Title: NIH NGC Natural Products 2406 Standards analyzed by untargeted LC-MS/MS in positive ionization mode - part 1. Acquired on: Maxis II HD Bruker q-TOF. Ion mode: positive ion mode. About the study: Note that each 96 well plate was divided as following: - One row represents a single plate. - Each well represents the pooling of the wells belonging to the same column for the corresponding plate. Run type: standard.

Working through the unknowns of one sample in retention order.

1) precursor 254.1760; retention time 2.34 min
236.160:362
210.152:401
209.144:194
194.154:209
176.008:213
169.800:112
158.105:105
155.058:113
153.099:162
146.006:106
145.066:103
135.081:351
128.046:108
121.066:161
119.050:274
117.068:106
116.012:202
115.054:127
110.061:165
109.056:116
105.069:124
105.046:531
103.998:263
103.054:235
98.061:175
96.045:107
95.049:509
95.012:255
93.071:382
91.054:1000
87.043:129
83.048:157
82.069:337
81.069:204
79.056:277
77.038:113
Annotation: Best ion formula, uncertain: C14H24NO3+.
Peak assignments: 194.154: C12H20NO+ (loss of C2H4O2); 135.081: C9H11O+; 121.066: C8H9O+; 119.050: C8H7O+; 117.068: C9H9+; 115.054: C9H7+; 110.061: C6H8NO+; 105.069: C8H9+; 103.054: C8H7+; 98.061: C5H8NO+; 96.045: C5H6NO+; 95.049: C6H7O+; 95.012: C5H3O2+; 93.071: C7H9+; 91.054: C7H7+; 87.043: C4H7O2+; 83.048: C5H7O+; 81.069: C6H9+; 79.056: C6H7+; 77.038: C6H5+

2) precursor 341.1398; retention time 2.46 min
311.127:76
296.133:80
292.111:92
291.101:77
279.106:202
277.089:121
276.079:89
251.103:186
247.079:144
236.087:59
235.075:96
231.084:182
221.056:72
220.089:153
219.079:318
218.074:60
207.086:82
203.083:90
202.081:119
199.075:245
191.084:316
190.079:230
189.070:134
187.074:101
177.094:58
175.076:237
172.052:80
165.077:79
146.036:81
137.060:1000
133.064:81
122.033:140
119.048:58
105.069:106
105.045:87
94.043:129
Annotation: Best ion formula, uncertain: C20H21O5+.
Peak assignments: 311.127: C19H19O4+ (loss of CH2O); 291.101: C19H15O3+ (loss of CH6O2); 277.089: C18H13O3+ (loss of C2H8O2); 235.075: C16H11O2+; 219.079: C16H11O+; 199.075: C13H11O2+; 191.084: C15H11+; 189.070: C15H9+; 187.074: C12H11O2+; 175.076: C11H11O2+; 165.077: C6H13O5+; 137.060: C8H9O2+; 133.064: C9H9O+; 119.048: C8H7O+; 105.069: C8H9+
Chance of each structure for C20H22O6 [M+H-H2O]+: Deoxypumilin, C=C1C(=O)OC2C3C(C)=CC(=O)C3=C(C)C(OC(=O)C(C)=CC)C(O)C12 (0.14); none of these (0.86)

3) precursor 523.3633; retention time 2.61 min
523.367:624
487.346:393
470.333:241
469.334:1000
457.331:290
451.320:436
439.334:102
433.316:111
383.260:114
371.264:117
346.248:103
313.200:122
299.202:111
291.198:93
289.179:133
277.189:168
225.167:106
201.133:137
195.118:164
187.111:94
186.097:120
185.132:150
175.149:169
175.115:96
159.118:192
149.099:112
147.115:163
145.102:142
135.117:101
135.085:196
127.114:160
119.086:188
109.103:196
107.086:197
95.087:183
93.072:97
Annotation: Best ion formula, uncertain: C30H51O7+.
Peak assignments: 523.367: precursor; 487.346: C30H47O5+ (loss of 2 H2O); 469.334: C30H45O4+ (loss of 3 H2O); 457.331: C29H45O4+ (loss of CH6O3); 451.320: C30H43O3+ (loss of H8O4); 433.316: C23H45O7+ (loss of C7H6); 313.200: C17H29O5+; 291.198: C18H27O3+; 289.179: C18H25O3+; 195.118: C15H15+; 187.111: C13H15O+; 185.132: C14H17+; 175.149: C13H19+; 159.118: C12H15+; 145.102: C11H13+; 135.117: C10H15+; 127.114: C8H15O+; 119.086: C9H11+; 109.103: C8H13+; 107.086: C8H11+; 95.087: C7H11+; 93.072: C7H9+

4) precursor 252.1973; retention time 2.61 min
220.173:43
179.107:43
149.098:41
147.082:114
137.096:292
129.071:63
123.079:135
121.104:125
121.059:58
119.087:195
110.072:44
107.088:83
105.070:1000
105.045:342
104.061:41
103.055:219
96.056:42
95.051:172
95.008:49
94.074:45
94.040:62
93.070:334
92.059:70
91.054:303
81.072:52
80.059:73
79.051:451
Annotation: Best ion formula, uncertain: C15H26NO2+.
Peak assignments: 179.107: C11H15O2+ (loss of C4H11N); 137.096: C9H13O+; 129.071: C10H9+; 119.087: C9H11+; 105.070: C8H9+; 103.055: C8H7+; 95.051: C6H7O+; 93.070: C7H9+; 91.054: C7H7+; 81.072: C6H9+

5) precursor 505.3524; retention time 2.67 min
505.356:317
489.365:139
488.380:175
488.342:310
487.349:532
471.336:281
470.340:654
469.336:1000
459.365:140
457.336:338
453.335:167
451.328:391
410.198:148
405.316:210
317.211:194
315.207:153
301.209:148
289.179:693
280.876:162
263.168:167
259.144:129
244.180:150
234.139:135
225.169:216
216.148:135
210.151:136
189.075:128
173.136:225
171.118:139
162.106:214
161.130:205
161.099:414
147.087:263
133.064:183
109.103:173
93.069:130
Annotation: Best ion formula, uncertain: C30H49O6+.

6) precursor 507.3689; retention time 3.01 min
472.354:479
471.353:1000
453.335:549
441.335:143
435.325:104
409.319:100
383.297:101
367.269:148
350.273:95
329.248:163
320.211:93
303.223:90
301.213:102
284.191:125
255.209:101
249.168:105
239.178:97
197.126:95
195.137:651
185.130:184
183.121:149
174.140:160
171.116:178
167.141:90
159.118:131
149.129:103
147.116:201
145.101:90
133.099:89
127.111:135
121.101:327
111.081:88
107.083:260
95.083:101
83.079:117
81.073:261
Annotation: Best ion formula, uncertain: C30H51O6+.
Peak assignments: 453.335: C30H45O3+ (loss of 3 H2O); 441.335: C29H45O3+ (loss of CH6O3); 435.325: C30H43O2+ (loss of H8O4); 329.248: C22H33O2+; 301.213: C20H29O2+; 255.209: C19H27+; 249.168: C12H25O5+; 239.178: C18H23+; 195.137: C12H19O2+; 185.130: C14H17+; 171.116: C13H15+; 159.118: C12H15+; 147.116: C11H15+; 145.101: C11H13+; 133.099: C10H13+; 127.111: C8H15O+; 121.101: C9H13+; 111.081: C7H11O+
Chance of each structure for C30H50O6 [M+H]+: CC1(C)CC2C3=CCC4C5(C)CCC(O)C(C)(C)C5CCC4(C)C3(C)C(O)C(O)C2(CO)C(O)C1O (0.14); none of these (0.86)

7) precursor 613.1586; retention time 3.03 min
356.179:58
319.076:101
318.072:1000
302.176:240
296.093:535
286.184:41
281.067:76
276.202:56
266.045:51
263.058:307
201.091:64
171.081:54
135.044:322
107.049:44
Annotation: Tentatively Piperolactam D, COc1c(OC)c(O)c2c3c(cc4ccccc42)NC(=O)c13 or a related isomer (C17H13NO4, [2M+Na]+). Class: Aristolactams. This ion alone may not settle the call.
Peak assignments: 318.072: C17H13NNaO4+; 296.093: C17H14NO4+; 171.081: C12H11O+; 135.044: C8H7O2+; 107.049: C7H7O+

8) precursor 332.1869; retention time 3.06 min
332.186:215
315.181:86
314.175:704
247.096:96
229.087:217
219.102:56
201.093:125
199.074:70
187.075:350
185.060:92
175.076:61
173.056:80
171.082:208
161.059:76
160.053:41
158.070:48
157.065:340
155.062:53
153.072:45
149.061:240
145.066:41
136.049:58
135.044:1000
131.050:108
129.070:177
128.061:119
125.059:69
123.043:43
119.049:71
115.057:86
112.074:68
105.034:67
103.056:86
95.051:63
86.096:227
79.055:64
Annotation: Best ion formula, uncertain: C19H26NO4+.
Peak assignments: 332.186: precursor; 314.175: C19H24NO3+ (loss of H2O); 247.096: C14H15O4+ (loss of C5H11N); 229.087: C14H13O3+; 219.102: C13H15O3+; 201.093: C13H13O2+; 199.074: C13H11O2+; 187.075: C12H11O2+; 185.060: C12H9O2+; 175.076: C11H11O2+; 171.082: C12H11O+; 161.059: C10H9O2+; 157.065: C11H9O+; 149.061: C9H9O2+; 145.066: C10H9O+; 135.044: C8H7O2+; 131.050: C9H7O+; 129.070: C10H9+; 125.059: C7H9O2+; 123.043: C7H7O2+; 119.049: C8H7O+; 112.074: C6H10NO+; 105.034: C7H5O+; 103.056: C8H7+; 86.096: C5H12N+; 79.055: C6H7+

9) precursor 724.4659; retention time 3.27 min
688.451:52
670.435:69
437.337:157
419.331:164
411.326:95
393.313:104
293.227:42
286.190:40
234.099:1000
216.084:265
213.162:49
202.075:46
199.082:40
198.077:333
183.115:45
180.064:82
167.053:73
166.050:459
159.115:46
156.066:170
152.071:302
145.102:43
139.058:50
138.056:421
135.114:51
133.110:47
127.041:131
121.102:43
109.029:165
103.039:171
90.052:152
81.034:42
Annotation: Tentatively COC(=O)CNC(=O)CC(C)(O)CC(=O)OC1C(O)CC2(C)C3=C(CCC2C1(C)C)C1(C)CCC(C(CO)CCC(O)C(C)(C)O)C1(C)C(O)C3 or a related isomer (C39H65NO11, [M+H]+).
Peak assignments: 670.435: C39H60NO8+ (loss of 3 H2O); 437.337: C30H45O2+; 411.326: C28H43O2+; 393.313: C28H41O+; 293.227: C22H29+; 234.099: C9H16NO6+; 216.084: C9H14NO5+; 213.162: C16H21+; 198.077: C9H12NO4+; 183.115: C14H15+; 180.064: C9H10NO3+; 166.050: C8H8NO3+; 159.115: C12H15+; 156.066: C7H10NO3+; 152.071: C8H10NO2+; 145.102: C11H13+; 138.056: C7H8NO2+; 121.102: C9H13+; 109.029: C6H5O2+; 103.039: C4H7O3+; 81.034: C5H5O+
Chance of each structure for C39H65NO11 [M+H]+: COC(=O)CNC(=O)CC(C)(O)CC(=O)OC1C(O)CC2(C)C3=C(CCC2C1(C)C)C1(C)CCC(C(CO)CCC(O)C(C)(C)O)C1(C)C(O)C3 (0.40); Fasciculol F, COC(=O)CNC(=O)CC(C)(O)CC(=O)OC1CC2(C)C3=C(CCC2C(C)(C)C1O)C1(C)CCC(C(CO)CCC(O)C(C)(C)O)C1(C)C(O)C3 (0.20); COC(=O)CNCC(=O)CC(O)CC(=O)OC1C(O)CC2(C)C3=C(CCC2C1(C)C)C1(C)CCC(C(CO)CCC(O)C(C)(C)O)C1(C)C(O)C3 (0.05); none of these (0.35)

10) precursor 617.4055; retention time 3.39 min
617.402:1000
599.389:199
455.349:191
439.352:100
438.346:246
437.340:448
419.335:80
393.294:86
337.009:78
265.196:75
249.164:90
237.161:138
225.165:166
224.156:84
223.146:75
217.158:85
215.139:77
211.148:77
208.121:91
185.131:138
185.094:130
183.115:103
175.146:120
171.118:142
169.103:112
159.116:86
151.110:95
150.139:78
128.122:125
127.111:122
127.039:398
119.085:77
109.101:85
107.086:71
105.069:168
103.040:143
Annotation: Best ion formula, uncertain: C36H57O8+.
Peak assignments: 617.402: precursor; 599.389: C36H55O7+ (loss of H2O); 455.349: C30H47O3+; 437.340: C30H45O2+; 265.196: C20H25+; 249.164: C19H21+; 237.161: C18H21+; 225.165: C17H21+; 223.146: C17H19+; 217.158: C15H21O+; 211.148: C16H19+; 185.131: C14H17+; 185.094: C13H13O+; 183.115: C14H15+; 171.118: C13H15+; 159.116: C12H15+; 127.111: C8H15O+; 127.039: C6H7O3+; 119.085: C9H11+; 109.101: C8H13+; 107.086: C8H11+; 105.069: C8H9+; 103.040: C4H7O3+

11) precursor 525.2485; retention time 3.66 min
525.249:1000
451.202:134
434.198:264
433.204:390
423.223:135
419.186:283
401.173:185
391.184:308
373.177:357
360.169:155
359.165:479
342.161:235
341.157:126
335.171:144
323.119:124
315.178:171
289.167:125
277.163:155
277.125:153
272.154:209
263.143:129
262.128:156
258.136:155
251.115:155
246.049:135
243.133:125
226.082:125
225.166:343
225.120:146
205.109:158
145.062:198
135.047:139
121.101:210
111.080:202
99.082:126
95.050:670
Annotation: Best ion formula, uncertain: C30H37O8+.
Peak assignments: 525.249: precursor; 433.204: C27H29O5+ (loss of C3H8O3); 419.186: C26H27O5+; 373.177: C25H25O3+; 359.165: C24H23O3+; 341.157: C17H25O7+; 335.171: C15H27O8+; 289.167: C14H25O6+; 277.163: C13H25O6+; 263.143: C19H19O+; 251.115: C10H19O7+; 225.166: C17H21+; 205.109: C9H17O5+; 121.101: C9H13+; 111.080: C7H11O+; 99.082: C6H11O+; 95.050: C6H7O+
